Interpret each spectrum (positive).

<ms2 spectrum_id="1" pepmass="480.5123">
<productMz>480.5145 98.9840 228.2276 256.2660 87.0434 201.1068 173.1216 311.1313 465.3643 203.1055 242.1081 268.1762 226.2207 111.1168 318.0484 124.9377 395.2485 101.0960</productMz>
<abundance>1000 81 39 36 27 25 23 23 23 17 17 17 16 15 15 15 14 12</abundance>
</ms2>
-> Best ion formula, uncertain: C32H66NO+. A better scan would help confirm this. Retention 566 s.

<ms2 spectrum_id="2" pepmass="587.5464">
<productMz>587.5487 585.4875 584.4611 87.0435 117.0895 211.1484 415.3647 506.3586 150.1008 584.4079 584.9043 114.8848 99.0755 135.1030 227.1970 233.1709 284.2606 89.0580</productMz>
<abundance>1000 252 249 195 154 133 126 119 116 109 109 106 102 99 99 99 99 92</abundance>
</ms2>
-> Best ion formula, uncertain: C36H72N2NaO2+. Another ion of the same compound would help confirm this. Retention 540 s.

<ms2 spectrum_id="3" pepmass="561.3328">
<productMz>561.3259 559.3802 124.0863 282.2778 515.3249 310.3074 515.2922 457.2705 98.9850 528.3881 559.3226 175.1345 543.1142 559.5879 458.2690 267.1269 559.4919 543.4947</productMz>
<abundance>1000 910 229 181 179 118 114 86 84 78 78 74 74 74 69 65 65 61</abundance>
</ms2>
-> Precursor loses CH2O2 to 515.3249, C2H6O to 515.2922. Low-mass fragments fit 124.0863 C6H10N3+. Retention 586 s.

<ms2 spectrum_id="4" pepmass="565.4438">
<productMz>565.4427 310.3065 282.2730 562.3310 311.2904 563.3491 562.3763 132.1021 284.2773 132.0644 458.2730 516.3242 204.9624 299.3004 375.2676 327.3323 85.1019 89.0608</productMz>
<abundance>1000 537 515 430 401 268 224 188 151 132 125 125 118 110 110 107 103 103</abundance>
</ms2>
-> Best ion formula, uncertain: C32H62NaO6+. Another ion of the same compound would help confirm this. Retention 583 s.

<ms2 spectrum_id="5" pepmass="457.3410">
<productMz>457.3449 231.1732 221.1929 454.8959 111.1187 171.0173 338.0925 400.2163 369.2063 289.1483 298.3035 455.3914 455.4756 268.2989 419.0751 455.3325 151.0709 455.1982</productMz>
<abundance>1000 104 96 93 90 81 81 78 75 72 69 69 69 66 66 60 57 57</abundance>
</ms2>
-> Best ion formula, uncertain: C28H45N2O3+. A better scan would help confirm this. Retention 570 s.

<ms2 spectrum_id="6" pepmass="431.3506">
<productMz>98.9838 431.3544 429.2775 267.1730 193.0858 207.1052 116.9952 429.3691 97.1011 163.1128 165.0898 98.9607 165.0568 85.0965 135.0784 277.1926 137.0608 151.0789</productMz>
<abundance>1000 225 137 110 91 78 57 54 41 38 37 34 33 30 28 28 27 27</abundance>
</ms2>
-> Best ion formula, uncertain: C28H47O3+. A better scan would help confirm this. Much of the strong signal is not assigned to this ion. Retention 553 s.

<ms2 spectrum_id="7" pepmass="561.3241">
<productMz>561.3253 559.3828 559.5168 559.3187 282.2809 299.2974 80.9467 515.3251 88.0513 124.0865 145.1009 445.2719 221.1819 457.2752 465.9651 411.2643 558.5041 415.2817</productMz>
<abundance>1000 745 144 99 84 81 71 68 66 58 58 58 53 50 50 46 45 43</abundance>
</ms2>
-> Low-mass fragments fit 145.1009 C11H13+. Retention 597 s.

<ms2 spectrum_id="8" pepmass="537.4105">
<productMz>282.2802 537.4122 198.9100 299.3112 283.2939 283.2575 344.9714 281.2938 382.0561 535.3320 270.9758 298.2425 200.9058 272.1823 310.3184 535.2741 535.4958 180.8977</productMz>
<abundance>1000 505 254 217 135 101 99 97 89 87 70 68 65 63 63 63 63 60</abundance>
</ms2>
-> Best ion formula, uncertain: C30H58NaO6+. Another ion of the same compound would help confirm this. Much of the strong signal is not assigned to this ion. Retention 559 s.

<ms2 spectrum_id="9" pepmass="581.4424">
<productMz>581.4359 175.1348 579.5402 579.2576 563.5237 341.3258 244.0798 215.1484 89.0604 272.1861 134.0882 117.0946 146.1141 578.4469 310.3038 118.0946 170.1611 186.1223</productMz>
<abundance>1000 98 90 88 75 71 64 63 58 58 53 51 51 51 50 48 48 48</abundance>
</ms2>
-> Best ion formula, uncertain: C32H62NaO7+. Another ion of the same compound would help confirm this. Retention 551 s.

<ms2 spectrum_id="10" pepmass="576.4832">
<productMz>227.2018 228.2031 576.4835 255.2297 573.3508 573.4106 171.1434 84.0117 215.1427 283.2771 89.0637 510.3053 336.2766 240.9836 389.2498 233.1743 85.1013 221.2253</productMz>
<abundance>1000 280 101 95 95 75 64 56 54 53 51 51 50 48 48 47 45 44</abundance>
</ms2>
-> Best ion formula, uncertain: C32H66NO7+. Another ion of the same compound would help confirm this. Retention 553 s.

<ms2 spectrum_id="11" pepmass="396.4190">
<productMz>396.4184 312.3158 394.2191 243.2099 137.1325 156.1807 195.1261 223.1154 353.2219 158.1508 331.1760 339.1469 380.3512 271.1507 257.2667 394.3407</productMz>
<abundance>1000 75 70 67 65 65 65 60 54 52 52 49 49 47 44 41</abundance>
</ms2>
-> Best ion formula, uncertain: C26H54NO+. A better scan would help confirm this. Retention 564 s.

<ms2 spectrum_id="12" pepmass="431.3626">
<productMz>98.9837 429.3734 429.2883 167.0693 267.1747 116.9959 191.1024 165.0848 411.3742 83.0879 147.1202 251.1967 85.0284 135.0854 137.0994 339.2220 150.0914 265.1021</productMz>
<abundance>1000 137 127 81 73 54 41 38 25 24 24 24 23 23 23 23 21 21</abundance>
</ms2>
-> Best ion formula, uncertain: C30H48Na+. Another ion of the same compound would help confirm this. Much of the strong signal is not assigned to this ion. Retention 555 s.

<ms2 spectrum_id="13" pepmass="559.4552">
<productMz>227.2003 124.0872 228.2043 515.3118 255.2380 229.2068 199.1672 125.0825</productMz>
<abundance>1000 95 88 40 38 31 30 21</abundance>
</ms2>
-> [M+H]+ of C32H62O7; a weak lead is CCCCCCCCCCCC(=O)OCCOCCOCCOCCOC(=O)CCCCCCCCCCC or something close to it. Retention 552 s.
Possible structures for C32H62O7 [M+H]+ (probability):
- CCCCCCCCCCCC(=O)OCCOCCOCCOCCOC(=O)CCCCCCCCCCC: 67%
- something else: 33%
Fragment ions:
- 227.2003 C14H27O2+

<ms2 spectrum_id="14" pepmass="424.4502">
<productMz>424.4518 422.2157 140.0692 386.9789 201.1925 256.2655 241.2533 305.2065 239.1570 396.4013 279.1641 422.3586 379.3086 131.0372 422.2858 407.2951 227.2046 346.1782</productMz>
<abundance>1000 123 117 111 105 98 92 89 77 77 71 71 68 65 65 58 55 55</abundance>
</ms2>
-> Best ion formula, uncertain: C28H58NO+. A better scan would help confirm this. Retention 597 s.

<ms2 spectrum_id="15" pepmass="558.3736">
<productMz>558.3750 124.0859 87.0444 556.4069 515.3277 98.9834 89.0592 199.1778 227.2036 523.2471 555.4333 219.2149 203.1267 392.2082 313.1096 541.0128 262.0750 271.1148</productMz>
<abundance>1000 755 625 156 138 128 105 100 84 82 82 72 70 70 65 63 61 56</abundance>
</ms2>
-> Low-mass fragments fit 124.0859 C6H10N3+, 89.0592 C4H9O2+, 87.0444 C4H7O2+. Retention 547 s.

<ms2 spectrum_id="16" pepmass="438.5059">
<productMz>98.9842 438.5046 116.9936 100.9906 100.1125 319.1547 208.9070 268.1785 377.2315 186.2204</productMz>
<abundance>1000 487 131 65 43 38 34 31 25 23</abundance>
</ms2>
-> Likely inorganic or metal-containing ion. Retention 591 s.

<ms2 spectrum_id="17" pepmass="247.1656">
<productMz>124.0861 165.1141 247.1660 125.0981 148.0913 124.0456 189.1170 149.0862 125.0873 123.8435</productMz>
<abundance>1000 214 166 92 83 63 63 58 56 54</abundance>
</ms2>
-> Best ion formula, uncertain: C12H19N6+. A better scan would help confirm this. Retention 587 s.
Fragment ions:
- 247.1660 C12H19N6+ precursor
- 165.1141 C8H13N4+ loss of C4H6N2
- 124.0861 C6H10N3+

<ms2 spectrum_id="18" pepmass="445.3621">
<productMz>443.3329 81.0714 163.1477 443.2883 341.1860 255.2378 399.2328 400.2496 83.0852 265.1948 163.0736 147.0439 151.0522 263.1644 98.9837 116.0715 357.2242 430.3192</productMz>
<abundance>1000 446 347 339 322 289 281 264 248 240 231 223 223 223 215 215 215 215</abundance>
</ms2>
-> Low-mass fragments fit 163.1477 C12H19+, 83.0852 C6H11+. Retention 541 s.

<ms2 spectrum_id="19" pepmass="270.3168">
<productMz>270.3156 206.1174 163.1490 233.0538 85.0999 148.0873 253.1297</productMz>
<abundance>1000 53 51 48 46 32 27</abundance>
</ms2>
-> Best ion formula, uncertain: C18H40N+. A better scan would help confirm this. Retention 574 s.

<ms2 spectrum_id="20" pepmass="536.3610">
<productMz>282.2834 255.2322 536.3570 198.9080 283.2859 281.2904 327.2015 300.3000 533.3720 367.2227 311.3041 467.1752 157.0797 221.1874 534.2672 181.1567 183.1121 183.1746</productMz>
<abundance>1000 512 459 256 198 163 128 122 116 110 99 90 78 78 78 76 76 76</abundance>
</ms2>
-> No confident match or formula. Retention 550 s.

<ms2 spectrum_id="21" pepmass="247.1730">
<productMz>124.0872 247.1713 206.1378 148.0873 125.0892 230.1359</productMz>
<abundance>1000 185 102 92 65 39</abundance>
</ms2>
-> The ion at 124.0872 would be the monomer if this is a proton-bound dimer. Candidate ion formulas, none certain: C13H27O2S+ (48% of fragment height). Retention 593 s.

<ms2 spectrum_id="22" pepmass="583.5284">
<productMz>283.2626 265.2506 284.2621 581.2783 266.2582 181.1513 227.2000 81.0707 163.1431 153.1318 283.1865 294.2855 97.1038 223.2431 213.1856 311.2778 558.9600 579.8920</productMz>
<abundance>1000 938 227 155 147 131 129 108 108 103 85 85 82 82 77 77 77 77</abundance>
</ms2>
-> Ion C36H71O5+, likely [M+H]+ of C36H70O5; structure open. Retention 574 s.
Possible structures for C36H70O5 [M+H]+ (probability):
- 12-(12-hydroxyoctadecanoyloxy)octadecanoic acid, CCCCCCC(O)CCCCCCCCCCC(=O)OC(CCCCCC)CCCCCCCCCCC(=O)O: 29%
- 12-(7-hydroxyoctadecanoyloxy)octadecanoic acid, CCCCCCCCCCCC(O)CCCCCC(=O)OC(CCCCCC)CCCCCCCCCCC(=O)O: 13%
- something else: 58%
Fragment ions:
- 283.2626 C18H35O2+
- 265.2506 C18H33O+
- 227.2000 C14H27O2+
- 213.1856 C13H25O2+
- 81.0707 C6H9+

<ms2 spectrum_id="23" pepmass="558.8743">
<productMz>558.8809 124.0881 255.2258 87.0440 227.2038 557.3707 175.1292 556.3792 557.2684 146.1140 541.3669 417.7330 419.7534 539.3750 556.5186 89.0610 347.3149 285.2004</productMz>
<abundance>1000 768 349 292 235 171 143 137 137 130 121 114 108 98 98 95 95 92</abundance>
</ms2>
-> Low-mass fragments fit 87.0440 C4H7O2+. Retention 547 s.

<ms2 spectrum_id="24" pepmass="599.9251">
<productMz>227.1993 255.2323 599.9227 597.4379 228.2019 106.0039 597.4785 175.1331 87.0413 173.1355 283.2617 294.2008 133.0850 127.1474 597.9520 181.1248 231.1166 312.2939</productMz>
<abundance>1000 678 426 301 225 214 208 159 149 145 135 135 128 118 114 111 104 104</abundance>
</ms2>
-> Low-mass fragments fit 127.1474 C9H19+. Retention 543 s.

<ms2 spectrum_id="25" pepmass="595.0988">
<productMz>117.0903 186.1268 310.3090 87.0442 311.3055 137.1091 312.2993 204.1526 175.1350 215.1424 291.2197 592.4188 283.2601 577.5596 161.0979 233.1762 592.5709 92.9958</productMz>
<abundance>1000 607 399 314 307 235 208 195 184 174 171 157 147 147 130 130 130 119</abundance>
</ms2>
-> Low-mass fragments fit 87.0442 C4H7O2+. Retention 559 s.

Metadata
Organism or sample type: Homo sapiens
Acquired on: maXis impact HD
Study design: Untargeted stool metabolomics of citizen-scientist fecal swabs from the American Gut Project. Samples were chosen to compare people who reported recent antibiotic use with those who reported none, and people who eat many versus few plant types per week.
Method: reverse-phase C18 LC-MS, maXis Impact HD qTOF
Extract: 90% ethanol-water
Material: stool (fecal swab)
Study: American Gut Phase 1 - Metabolomics
